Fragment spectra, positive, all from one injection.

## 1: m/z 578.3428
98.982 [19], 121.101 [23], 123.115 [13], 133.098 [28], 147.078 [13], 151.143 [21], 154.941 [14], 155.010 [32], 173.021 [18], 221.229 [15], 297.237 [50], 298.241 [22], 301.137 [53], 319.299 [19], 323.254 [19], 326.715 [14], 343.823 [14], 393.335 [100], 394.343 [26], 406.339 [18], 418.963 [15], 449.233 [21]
Tentative composition C28H53NO9P+. RT 431 s.

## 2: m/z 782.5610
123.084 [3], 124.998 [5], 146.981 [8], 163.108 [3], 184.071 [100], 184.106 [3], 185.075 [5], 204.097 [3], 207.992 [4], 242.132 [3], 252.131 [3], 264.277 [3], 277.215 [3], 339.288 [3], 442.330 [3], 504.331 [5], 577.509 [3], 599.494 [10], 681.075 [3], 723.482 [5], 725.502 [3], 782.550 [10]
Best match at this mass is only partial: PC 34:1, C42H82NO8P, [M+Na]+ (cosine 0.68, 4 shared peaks). RT 599 s.

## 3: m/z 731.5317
125.001 [3], 184.072 [100], 185.074 [13], 223.964 [4], 258.002 [3], 264.266 [7] (C18H34N+), 280.261 [3], 282.277 [3], 300.290 [5], 463.774 [3], 470.274 [5], 471.779 [5], 502.496 [4] (C34H64NO+), 503.495 [4], 520.504 [5] (C34H66NO2+), 521.261 [17], 522.268 [6], 523.260 [5], 524.266 [3], 536.507 [3], 554.515 [3], 723.019 [3]
C39H76N2O8P+; most likely C39H72NO8P as [M+NH4]+. No structure assigned. RT 652 s.

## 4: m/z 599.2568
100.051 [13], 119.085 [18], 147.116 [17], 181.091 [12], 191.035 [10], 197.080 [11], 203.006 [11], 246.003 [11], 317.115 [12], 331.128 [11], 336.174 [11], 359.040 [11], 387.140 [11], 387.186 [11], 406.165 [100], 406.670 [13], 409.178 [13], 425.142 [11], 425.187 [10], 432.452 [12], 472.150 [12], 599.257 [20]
Small ions: 147.116 C11H15+, 119.085 C9H11+. RT 294 s.

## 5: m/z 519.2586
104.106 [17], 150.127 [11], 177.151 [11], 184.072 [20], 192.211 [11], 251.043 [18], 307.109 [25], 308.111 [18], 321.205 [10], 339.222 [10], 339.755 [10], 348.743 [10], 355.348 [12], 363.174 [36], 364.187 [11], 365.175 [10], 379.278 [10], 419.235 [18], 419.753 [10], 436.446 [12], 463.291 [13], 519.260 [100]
Small ions: 150.127 C10H16N+, 104.106 C5H14NO+. RT 500 s.

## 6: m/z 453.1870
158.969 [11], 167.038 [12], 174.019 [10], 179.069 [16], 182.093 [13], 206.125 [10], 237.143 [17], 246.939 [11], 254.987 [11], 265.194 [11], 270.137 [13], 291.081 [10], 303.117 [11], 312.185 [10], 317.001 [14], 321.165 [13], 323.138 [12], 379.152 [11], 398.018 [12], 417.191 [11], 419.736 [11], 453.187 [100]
Tentative composition C24H30NaO7+. RT 220 s.

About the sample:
Species: Homo sapiens
Mass spectrometer: maXis
Preparation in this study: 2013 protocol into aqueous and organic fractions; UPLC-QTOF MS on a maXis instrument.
Run details: method: organic extract, maXis; material: gastrointestinal mucosal biopsy or stool
Data set: Human dataset
